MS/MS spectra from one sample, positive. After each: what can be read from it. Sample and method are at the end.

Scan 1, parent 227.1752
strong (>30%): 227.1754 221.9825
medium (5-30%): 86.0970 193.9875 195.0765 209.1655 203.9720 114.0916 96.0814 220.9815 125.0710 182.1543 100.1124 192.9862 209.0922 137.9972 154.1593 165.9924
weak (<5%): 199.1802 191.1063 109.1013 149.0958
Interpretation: Best ion formula, uncertain: C12H23N2O2+. This scan alone may not settle the call. Retention 0.5 min.

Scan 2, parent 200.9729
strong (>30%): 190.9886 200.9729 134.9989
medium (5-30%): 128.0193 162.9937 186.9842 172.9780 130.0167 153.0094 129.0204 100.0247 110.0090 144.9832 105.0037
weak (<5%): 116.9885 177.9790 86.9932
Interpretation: Probably not a sample metabolite as such: calcium adduct ion, CaC8H3NO3+. This scan alone may not settle the call. (p = 0.91). Retention 0.5 min.

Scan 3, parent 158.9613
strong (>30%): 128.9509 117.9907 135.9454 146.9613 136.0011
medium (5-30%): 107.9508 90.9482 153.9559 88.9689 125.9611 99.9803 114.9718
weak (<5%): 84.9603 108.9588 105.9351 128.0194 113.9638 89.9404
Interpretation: Reads as inorganic or metal-containing ion. (p = 0.80). Retention 0.5 min.

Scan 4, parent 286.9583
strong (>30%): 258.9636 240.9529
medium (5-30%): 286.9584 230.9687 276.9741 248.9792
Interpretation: Reads as inorganic or metal-containing ion. (p = 0.80). Retention 0.5 min.

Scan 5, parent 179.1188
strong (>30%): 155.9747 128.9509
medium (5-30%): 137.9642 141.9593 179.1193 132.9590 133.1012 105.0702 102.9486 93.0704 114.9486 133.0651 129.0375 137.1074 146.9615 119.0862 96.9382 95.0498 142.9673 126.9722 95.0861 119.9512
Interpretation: Precursor loses C2H2O to 137.1074. By mass alone: 137.1074 C8H13N2+, 133.1012 C10H13+, 119.0862 C9H11+, 105.0702 C8H9+, 95.0861 C7H11+, 95.0498 C6H7O+, 93.0704 C7H9+. Retention 0.5 min.

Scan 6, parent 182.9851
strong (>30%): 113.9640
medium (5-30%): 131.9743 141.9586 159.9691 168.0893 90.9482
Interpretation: Reads as inorganic or metal-containing ion. (p = 0.80). Retention 0.5 min.

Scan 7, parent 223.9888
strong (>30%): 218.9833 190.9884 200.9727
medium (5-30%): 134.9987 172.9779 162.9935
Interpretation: Reads as metal adduct ion. (p = 0.58). Retention 0.5 min.

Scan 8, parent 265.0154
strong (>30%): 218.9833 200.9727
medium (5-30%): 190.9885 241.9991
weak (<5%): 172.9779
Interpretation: Reads as metal adduct ion. (p = 0.66). Retention 0.5 min.

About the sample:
Source given for the study: Lingulodinium
Mass spectrometer: Q Exactive
Run details: method: positive mode; setting: coastal pier, red tide bloom; material: seawater dissolved organic matter (PPL extracted)
Title: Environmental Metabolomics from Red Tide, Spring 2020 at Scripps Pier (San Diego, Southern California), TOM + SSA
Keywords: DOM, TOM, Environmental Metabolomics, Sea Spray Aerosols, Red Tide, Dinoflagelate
